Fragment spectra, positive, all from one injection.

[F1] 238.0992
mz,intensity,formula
238.0993,999,C13H17ClNO+ (precursor)
198.1125,843,
220.0887,454,C13H15ClN+
207.0572,431,C12H12ClO+
125.0153,360,C7H6Cl+ chlorobenzyl
179.0622,358,C11H12Cl+
95.0855,80,C7H11+
163.0308,71,C10H8Cl+
67.0544,70,C5H7+
221.0922,66,
153.0909,59,
208.0602,57,
81.0699,54,C6H9+
91.0542,53,C7H7+
109.1012,53,C8H13+
152.0262,47,C8H7ClN+
189.0469,43,C12H10Cl+
181.0858,41,
180.0657,40,
57.0702,39,C4H9+
69.0700,37,C5H9+
83.0856,36,C6H11+
197.0807,33,
135.1169,31,
121.1012,30,
196.0958,29,
97.1012,29,
93.0700,28,
ID: [M+H]+ of C13H16ClNO, probably Ketamine, CNC1(c2ccccc2Cl)CCCCC1=O. Likely class: Benzene and substituted derivatives. Estimated probability 0.83. Eluted at 691 s.
Structure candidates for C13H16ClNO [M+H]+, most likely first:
  0.83 Ketamine, CNC1(c2ccccc2Cl)CCCCC1=O
  0.05 1-(2-Chloro-N-methylbenzimidoyl)cyclopentanol, CN=C(c1ccccc1Cl)C1(O)CCCC1
  0.04 1-(2-chlorophenyl)-2-methyliminocyclohexan-1-ol, CN=C1CCCCC1(O)c1ccccc1Cl
  0.08 something else

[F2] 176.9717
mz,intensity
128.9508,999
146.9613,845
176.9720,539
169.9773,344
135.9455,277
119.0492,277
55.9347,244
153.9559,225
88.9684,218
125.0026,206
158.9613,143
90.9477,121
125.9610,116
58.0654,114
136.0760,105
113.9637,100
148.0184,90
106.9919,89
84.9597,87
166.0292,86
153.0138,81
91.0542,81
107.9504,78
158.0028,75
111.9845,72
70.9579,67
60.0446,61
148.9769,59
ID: Likely inorganic or metal-containing ion. Estimated probability 0.80. Eluted at 745 s.

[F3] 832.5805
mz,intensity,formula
146.9817,999,C2H5NaO4P+
86.0964,592,C5H12N+
649.5157,522,
832.5817,367,C46H84NNaO8P+ (precursor)
773.5077,334,C43H75NaO8P+
650.5182,194,
774.5095,123,
341.3047,72,C21H41O3+
95.0855,72,C7H11+
184.0734,71,
71.0856,57,C5H11+
81.0699,57,C6H9+
71.0730,56,
67.0543,50,C5H7+
91.0542,49,C7H7+
627.5334,41,
648.5032,41,
85.1012,40,
119.0855,36,
489.2377,34,
109.1012,32,
93.0699,30,
105.0698,30,
ID: Likely formula C46H84NO8P ([M+Na]+, ion C46H84NNaO8P+). Likely class: Glycerophospholipids. Estimated probability 0.84. Eluted at 725 s.

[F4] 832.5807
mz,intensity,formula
146.9818,999,C2H5NaO4P+
649.5162,639,
86.0965,592,C5H12N+
832.5815,456,C46H84NNaO8P+ (precursor)
773.5077,385,C43H75NaO8P+
650.5192,230,
774.5105,166,
184.0735,159,
89.0597,141,
59.0495,112,C3H7O+
341.3051,83,C21H41O3+
95.0856,68,C7H11+
133.0860,67,
71.0856,65,C5H11+
81.0700,64,C6H9+
188.0085,64,C4H8NNaO4P+
627.5331,55,
648.5028,49,
103.0755,48,C5H11O2+
91.0540,48,C7H7+
71.0731,47,
489.2372,40,
67.0544,40,
85.1013,38,
772.4995,37,
87.0442,36,
119.0855,34,
105.0697,33,
ID: Likely formula C46H84NO8P ([M+Na]+, ion C46H84NNaO8P+). Likely class: Glycerophospholipids. This scan alone may not settle the call. Estimated probability 0.75. Eluted at 692 s.

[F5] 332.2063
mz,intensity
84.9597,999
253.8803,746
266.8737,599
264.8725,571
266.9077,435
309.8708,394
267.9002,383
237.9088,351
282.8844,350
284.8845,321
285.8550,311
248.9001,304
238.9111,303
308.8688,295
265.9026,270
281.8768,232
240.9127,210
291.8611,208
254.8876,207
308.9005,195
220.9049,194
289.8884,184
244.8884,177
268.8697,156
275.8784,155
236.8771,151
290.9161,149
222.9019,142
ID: Not annotated. Eluted at 746 s.

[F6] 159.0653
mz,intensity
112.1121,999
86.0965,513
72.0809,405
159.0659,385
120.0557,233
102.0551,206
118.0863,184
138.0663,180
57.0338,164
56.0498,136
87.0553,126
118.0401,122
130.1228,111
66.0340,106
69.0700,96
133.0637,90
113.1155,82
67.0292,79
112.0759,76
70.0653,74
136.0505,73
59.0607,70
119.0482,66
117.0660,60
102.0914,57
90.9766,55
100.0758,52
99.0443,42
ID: Fragments with one fitting formula: 120.0557 C6H6N3+, 118.0401 C6H4N3+, 117.0660 C4H9N2O2+, 102.0551 C4H8NO2+, 87.0553 C3H7N2O+, 69.0700 C5H9+, 67.0292 C3H3N2+, 66.0340 C4H4N+, 57.0338 C3H5O+, 56.0498 C3H6N+. Eluted at 721 s.

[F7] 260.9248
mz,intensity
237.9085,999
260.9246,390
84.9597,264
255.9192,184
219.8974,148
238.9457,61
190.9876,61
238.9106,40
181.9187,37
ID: Likely inorganic or metal-containing ion. Estimated probability 0.80. Eluted at 741 s.

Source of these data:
Species: Baboon
MS platform: Q Exactive
Preparation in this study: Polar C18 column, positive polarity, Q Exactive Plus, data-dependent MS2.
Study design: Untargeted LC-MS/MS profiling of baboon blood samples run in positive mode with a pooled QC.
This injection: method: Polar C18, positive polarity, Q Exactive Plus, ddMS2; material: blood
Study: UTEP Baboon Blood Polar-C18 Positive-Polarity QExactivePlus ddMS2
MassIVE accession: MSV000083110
